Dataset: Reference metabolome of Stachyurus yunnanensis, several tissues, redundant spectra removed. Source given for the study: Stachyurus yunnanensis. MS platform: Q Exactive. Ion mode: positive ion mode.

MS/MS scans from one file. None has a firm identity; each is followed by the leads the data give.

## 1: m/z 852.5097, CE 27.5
strong (>30%): 67.0550 [C5H7+] 79.0549 [C6H7+] 81.0705 [C6H9+] 91.0547 [C7H7+] 97.1016 [C7H13+] 119.0857 [C9H11+] 125.0962 [C8H13O+] 189.1120 [C9H17O4+] 227.1275 [C12H19O4+] 271.1690 [C18H23O2+]
ID: Ion formula probably C45H74NO14+.

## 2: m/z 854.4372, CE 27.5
strong (>30%): 81.0341 [C5H5O+] 85.0290 [C4H5O2+] 91.0547 [C7H7+] 95.0496 [C6H7O+] 193.1222 [C12H17O2+] 211.1326 [C12H19O3+] 267.1587 [C15H23O4+] 285.1693 [C15H25O5+] 477.2842 [C27H41O7+] 495.2945 [C27H43O8+]
ID: Ion formula probably C39H68NO19+.

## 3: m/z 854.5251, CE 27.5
strong (>30%): 67.0550 69.0706 79.0548 81.0705 91.0547 93.0704 105.0702 291.1952 365.2320 559.3624
ID: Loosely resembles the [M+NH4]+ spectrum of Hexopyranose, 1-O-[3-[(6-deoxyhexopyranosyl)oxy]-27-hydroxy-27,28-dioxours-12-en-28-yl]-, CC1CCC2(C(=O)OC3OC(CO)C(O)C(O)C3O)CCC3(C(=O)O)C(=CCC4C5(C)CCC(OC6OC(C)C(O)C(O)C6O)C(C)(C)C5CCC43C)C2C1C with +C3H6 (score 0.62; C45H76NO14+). By mass alone: 105.0702 C8H9+, 93.0704 C7H9+, 91.0547 C7H7+, 81.0705 C6H9+, 79.0548 C6H7+, 69.0706 C5H9+.
